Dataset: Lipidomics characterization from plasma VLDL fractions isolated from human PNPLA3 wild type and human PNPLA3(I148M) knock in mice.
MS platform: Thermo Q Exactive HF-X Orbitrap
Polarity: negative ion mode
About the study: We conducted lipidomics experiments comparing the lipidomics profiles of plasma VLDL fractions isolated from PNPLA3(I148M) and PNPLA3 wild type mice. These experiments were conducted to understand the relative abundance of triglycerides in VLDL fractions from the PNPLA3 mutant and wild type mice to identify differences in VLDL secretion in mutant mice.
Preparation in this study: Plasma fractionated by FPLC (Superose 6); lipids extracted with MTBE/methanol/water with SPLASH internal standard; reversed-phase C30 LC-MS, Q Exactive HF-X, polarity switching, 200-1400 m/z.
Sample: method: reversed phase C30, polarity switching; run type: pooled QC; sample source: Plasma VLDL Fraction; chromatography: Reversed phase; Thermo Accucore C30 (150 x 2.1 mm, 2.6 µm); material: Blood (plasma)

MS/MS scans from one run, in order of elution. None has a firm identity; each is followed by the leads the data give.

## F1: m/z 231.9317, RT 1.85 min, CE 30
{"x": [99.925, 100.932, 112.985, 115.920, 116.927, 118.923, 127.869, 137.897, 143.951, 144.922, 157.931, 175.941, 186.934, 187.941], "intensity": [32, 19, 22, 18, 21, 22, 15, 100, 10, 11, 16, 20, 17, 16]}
Likely inorganic or metal-containing ion.

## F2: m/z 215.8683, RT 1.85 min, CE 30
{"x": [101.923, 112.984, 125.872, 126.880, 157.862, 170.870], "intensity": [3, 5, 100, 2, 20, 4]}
Likely inorganic or metal-containing ion.

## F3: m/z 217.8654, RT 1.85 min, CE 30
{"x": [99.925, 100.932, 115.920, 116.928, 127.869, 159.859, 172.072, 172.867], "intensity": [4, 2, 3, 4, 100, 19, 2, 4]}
Likely inorganic or metal-containing ion.

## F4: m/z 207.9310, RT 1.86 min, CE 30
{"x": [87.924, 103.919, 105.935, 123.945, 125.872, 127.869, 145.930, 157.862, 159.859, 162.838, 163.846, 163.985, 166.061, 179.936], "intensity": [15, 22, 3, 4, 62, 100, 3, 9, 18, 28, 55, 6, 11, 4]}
Likely inorganic or metal-containing ion. The spectrum may be mixed.

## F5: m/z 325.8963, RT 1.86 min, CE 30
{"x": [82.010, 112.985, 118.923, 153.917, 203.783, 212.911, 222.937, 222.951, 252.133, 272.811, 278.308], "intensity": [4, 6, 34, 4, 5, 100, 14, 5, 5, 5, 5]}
Likely inorganic or metal-containing ion.

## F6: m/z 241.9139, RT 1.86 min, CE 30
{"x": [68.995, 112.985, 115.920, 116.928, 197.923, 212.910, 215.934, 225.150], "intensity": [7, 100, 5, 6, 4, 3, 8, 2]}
Likely inorganic or metal-containing ion.

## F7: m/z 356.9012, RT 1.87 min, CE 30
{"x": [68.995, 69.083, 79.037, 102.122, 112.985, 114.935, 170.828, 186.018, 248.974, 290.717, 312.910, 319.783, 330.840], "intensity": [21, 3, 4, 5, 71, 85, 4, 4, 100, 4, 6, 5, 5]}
Likely inorganic or metal-containing ion.

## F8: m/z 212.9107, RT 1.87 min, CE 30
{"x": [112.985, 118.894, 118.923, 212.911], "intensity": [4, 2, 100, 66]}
Likely inorganic or metal-containing ion.

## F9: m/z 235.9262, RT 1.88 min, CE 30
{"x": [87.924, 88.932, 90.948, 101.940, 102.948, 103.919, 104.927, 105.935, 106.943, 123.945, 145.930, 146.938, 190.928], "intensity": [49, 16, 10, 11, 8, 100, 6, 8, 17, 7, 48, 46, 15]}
Likely inorganic or metal-containing ion.

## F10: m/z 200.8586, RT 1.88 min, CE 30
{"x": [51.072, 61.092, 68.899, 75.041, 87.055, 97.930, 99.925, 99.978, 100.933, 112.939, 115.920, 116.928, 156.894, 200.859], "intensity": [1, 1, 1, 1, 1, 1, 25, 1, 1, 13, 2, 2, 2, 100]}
Likely inorganic or metal-containing ion.

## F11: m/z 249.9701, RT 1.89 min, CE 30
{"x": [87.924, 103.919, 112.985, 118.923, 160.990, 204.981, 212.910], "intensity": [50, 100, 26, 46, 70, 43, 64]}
Likely inorganic or metal-containing ion. The spectrum may be mixed.

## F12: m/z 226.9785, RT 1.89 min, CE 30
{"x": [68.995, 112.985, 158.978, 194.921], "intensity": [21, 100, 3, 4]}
Likely inorganic or metal-containing ion. A better scan would help confirm this.

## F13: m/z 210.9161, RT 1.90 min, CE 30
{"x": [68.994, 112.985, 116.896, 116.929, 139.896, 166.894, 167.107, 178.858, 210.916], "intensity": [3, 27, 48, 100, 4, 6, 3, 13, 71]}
Likely inorganic or metal-containing ion. A better scan would help confirm this.

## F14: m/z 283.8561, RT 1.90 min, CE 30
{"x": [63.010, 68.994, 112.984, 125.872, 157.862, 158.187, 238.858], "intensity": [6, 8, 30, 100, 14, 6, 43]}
Likely inorganic or metal-containing ion.

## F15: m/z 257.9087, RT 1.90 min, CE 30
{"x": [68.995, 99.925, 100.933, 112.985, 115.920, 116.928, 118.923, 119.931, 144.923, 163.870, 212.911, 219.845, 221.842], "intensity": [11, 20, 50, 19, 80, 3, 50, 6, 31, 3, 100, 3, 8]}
Likely inorganic or metal-containing ion.

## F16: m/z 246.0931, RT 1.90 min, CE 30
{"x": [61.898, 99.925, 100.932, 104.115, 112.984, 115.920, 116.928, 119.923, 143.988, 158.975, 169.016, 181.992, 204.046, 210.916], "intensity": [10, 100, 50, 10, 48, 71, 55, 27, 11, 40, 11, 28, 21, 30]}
Likely iron adduct ion: FeC10H22O3-.

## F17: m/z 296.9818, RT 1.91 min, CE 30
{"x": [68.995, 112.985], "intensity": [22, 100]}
Likely inorganic or metal-containing ion.

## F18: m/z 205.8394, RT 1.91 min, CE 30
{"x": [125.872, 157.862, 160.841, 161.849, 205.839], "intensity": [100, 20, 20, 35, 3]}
Likely inorganic or metal-containing ion.

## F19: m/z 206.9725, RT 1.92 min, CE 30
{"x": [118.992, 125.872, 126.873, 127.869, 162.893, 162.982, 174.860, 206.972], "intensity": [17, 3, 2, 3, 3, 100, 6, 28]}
Likely inorganic or metal-containing ion.

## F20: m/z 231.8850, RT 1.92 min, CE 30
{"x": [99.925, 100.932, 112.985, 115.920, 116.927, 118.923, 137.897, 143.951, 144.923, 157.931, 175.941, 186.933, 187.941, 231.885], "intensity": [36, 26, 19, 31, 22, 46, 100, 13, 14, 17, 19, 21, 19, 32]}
Likely inorganic or metal-containing ion. The spectrum may be mixed.

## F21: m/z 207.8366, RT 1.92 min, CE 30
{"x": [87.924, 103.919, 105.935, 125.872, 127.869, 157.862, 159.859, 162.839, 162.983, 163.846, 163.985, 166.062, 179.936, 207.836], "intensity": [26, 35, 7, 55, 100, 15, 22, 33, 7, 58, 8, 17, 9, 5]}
Likely inorganic or metal-containing ion. The spectrum may be mixed.

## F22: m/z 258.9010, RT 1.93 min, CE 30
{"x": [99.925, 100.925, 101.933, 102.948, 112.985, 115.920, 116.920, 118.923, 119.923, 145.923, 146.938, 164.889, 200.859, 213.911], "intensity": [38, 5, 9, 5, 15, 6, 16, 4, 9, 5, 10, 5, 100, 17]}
Likely inorganic or metal-containing ion.

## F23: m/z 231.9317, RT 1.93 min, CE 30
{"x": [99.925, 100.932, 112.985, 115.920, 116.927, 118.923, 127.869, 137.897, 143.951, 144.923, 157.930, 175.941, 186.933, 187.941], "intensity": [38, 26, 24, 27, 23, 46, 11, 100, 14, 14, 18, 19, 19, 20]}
Likely inorganic or metal-containing ion.

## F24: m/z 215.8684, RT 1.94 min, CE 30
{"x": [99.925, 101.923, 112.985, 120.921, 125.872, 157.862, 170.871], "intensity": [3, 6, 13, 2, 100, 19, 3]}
Likely inorganic or metal-containing ion.

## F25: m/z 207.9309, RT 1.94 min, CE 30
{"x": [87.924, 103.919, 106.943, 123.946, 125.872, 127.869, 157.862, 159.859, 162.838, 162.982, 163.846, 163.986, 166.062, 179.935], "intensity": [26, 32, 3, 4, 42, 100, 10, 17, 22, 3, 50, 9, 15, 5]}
Likely inorganic or metal-containing ion. The spectrum may be mixed.

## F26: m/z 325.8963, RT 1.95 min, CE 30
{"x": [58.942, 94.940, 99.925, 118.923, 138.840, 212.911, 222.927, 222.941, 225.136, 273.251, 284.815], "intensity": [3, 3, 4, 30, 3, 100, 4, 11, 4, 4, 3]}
Likely inorganic or metal-containing ion.

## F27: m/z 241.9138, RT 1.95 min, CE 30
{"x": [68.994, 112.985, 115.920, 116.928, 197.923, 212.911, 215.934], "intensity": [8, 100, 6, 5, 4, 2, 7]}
Likely inorganic or metal-containing ion.

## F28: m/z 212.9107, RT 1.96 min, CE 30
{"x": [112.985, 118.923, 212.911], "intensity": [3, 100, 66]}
Likely inorganic or metal-containing ion.

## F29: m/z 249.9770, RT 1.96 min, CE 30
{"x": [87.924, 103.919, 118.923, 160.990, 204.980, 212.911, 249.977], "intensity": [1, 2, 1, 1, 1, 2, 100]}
Likely inorganic or metal-containing ion.
